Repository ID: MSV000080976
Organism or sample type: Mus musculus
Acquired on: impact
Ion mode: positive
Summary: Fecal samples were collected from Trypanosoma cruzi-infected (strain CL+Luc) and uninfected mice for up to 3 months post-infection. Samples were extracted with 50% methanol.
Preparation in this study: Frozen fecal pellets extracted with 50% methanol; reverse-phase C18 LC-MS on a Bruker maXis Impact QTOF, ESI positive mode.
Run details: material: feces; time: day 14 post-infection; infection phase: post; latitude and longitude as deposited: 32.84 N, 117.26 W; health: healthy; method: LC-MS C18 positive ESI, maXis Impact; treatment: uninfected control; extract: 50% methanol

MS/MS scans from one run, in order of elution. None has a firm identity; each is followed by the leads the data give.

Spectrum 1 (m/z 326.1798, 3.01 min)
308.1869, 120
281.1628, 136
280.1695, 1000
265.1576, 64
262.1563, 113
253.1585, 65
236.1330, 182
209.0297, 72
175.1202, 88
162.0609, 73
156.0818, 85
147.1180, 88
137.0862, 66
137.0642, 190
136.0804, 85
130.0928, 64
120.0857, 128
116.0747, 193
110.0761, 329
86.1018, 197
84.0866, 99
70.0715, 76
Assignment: Small ions: 147.1180 C11H15+. No confident formula. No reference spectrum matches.

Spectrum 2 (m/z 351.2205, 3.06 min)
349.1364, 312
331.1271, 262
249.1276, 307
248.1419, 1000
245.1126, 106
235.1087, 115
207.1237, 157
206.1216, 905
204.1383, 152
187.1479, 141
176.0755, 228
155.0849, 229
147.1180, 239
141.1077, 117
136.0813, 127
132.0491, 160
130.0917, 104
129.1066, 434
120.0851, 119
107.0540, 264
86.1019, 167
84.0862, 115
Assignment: Small ions: 147.1180 C11H15+. No confident formula. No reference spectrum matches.

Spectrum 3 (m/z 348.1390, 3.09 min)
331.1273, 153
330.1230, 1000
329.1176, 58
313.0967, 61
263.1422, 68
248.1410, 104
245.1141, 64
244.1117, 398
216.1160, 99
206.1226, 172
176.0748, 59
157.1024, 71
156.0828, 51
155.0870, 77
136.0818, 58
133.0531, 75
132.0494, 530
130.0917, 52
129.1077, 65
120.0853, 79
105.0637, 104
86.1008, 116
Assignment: Small ions: 157.1024 C12H13+, 156.0828 C11H10N+, 155.0870 C12H11+. No confident formula. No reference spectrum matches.

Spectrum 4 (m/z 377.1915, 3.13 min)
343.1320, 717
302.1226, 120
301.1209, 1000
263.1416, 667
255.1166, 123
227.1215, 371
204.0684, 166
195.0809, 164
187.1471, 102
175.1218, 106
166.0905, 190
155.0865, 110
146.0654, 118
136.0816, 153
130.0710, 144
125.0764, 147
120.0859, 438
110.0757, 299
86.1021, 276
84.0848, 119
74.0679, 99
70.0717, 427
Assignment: Ion formula probably C16H29N2O8+. This scan alone may not settle the call. Much of the strong signal is not assigned to this ion.

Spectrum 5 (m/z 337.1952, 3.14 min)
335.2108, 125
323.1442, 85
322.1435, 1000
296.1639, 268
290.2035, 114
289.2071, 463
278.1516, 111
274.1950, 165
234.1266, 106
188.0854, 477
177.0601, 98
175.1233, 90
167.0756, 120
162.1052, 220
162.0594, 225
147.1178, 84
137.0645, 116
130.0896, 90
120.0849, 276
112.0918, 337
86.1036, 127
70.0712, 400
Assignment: Likely calcium adduct ion: CaC14H35NO3S+.

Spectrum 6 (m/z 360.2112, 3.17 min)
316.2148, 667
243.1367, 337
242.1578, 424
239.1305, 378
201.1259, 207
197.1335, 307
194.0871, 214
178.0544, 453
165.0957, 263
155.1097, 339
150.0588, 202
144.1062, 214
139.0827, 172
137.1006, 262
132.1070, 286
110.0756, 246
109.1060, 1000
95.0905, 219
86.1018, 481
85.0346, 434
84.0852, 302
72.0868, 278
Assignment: Ion formula probably C16H30N3O6+. This scan alone may not settle the call. Much of the strong signal is not assigned to this ion.

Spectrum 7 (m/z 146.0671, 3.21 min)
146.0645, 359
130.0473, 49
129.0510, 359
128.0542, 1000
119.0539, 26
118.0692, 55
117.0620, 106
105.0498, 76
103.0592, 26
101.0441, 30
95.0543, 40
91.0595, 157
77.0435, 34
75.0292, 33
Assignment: Ion C6H12NOS+, likely [M+H]+ of C6H11NOS; structure open.
Annotated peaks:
  91.0595 = C4H11S+ loss of C2HNO
  118.0692 = C5H12NS+ loss of CO
  128.0542 = C6H10NS+ loss of H2O
  146.0645 = C6H12NOS+ precursor

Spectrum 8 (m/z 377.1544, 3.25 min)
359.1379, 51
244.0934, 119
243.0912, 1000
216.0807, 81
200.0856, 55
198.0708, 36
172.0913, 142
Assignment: Tentative formulas, best first: C19H25N2O4S+, score 0.48. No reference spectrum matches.
